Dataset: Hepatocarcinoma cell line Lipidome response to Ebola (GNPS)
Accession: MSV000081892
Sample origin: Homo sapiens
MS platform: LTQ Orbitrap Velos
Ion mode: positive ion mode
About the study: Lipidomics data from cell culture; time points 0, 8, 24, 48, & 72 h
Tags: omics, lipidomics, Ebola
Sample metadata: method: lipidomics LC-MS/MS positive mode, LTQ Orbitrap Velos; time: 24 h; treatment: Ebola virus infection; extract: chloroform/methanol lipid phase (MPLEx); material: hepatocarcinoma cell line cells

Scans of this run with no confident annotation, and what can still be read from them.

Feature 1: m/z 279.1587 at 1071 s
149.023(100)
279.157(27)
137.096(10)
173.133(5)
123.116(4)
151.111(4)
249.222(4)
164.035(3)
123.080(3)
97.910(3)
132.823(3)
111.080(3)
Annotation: [M+H]+ of C16H22O4; a weak lead is Dibutyl phthalate, CCCCOC(=O)c1ccccc1C(=O)OCCCC or something close to it. Likely class: Benzene and substituted derivatives.
Ranked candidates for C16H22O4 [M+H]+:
50% Dibutyl phthalate, CCCCOC(=O)c1ccccc1C(=O)OCCCC
7% Diisobutyl phthalate, CC(C)COC(=O)c1ccccc1C(=O)OCC(C)C
5% MEHP, CCCCC(CC)COC(=O)c1ccccc1C(=O)O
38% other

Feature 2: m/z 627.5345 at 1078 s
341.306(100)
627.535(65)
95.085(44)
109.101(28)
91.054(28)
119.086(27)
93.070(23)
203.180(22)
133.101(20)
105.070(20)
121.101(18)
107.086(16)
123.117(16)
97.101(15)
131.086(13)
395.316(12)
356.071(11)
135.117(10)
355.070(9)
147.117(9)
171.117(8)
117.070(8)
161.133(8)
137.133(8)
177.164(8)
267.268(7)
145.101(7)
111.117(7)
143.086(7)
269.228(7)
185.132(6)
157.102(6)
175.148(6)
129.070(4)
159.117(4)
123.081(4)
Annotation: Tentative composition C41H71O4+.

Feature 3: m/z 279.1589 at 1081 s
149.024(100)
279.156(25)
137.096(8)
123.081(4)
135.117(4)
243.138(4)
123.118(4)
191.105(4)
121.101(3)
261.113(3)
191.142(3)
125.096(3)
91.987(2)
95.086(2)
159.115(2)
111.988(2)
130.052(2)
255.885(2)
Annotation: C16H23O4+; most likely C16H22O4 as [M+H]+. No structure assigned. Likely class: Benzene and substituted derivatives.
Ranked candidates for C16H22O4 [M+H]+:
30% Dibutyl phthalate, CCCCOC(=O)c1ccccc1C(=O)OCCCC
7% Diisobutyl phthalate, CC(C)COC(=O)c1ccccc1C(=O)OCC(C)C
5% MEHP, CCCCC(CC)COC(=O)c1ccccc1C(=O)O
58% other

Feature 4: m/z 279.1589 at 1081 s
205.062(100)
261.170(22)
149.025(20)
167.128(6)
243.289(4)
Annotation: Composition C16H23O4+; not identified further. This scan alone may not settle the call. Much of the strong signal is not assigned to this ion.

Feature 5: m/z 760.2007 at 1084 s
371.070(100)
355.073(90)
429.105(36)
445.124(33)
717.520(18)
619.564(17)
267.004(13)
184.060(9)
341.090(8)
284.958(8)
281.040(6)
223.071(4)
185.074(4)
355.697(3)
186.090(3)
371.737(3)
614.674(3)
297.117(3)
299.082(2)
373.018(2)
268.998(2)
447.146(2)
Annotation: Likely siloxane background ion. This scan alone may not settle the call.

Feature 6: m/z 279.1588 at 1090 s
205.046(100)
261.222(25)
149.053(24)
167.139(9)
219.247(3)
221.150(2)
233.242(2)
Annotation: Composition C16H23O4+; not identified further. This scan alone may not settle the call. Much of the strong signal is not assigned to this ion.

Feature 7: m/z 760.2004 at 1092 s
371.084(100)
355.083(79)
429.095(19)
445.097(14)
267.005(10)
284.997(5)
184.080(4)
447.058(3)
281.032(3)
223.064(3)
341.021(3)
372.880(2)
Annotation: Likely siloxane background ion. This scan alone may not settle the call.

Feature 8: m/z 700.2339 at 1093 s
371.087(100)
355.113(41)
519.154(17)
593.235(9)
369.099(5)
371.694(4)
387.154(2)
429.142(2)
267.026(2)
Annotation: Likely siloxane background ion. This scan alone may not settle the call.

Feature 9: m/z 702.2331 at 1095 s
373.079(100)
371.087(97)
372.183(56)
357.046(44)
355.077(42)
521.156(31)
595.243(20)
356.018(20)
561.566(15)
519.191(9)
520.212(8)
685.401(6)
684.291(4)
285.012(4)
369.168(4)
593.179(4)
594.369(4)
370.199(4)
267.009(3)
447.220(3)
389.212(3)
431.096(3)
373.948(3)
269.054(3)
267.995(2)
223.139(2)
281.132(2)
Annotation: Likely siloxane background ion. This scan alone may not settle the call.

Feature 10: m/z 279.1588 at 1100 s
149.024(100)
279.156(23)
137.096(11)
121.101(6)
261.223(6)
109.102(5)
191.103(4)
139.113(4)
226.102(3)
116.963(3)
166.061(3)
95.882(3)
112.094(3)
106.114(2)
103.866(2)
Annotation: C16H23O4+; most likely C16H22O4 as [M+H]+. No structure assigned. This scan alone may not settle the call.
Ranked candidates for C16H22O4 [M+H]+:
12% Dibutyl phthalate, CCCCOC(=O)c1ccccc1C(=O)OCCCC
4% Diisobutyl phthalate, CC(C)COC(=O)c1ccccc1C(=O)OCC(C)C
4% Octyl hydrogen phthalate, CCCCCCCCOC(=O)c1ccccc1C(=O)O
80% other

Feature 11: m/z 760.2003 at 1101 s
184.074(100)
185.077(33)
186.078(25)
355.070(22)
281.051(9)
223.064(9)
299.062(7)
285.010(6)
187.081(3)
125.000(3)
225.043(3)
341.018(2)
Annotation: Likely siloxane background ion. This scan alone may not settle the call.

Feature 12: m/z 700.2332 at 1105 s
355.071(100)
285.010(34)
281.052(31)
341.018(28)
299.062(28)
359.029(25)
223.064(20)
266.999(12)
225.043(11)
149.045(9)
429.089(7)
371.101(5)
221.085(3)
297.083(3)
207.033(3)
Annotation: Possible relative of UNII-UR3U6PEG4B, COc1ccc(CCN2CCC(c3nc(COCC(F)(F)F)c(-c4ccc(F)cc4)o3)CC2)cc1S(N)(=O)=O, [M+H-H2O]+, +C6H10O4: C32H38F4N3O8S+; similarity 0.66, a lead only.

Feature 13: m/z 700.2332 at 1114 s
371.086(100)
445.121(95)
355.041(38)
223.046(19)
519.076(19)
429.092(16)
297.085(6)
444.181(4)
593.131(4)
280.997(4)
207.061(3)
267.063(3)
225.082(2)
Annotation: Likely siloxane background ion. This scan alone may not settle the call.

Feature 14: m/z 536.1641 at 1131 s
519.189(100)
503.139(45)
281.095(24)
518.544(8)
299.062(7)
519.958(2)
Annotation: Likely siloxane background ion. This scan alone may not settle the call.

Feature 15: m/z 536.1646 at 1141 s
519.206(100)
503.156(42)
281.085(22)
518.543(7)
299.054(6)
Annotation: Likely siloxane background ion. This scan alone may not settle the call.

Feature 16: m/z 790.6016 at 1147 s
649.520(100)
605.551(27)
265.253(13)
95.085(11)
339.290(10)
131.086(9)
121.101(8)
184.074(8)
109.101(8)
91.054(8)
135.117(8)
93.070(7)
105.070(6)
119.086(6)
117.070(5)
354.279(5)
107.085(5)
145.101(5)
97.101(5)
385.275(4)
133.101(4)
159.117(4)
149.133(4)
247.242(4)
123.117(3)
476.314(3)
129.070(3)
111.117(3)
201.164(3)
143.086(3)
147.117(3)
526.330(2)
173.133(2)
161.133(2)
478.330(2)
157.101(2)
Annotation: Fragments with one fitting formula: 131.086 C10H11+, 121.101 C9H13+, 95.085 C7H11+.
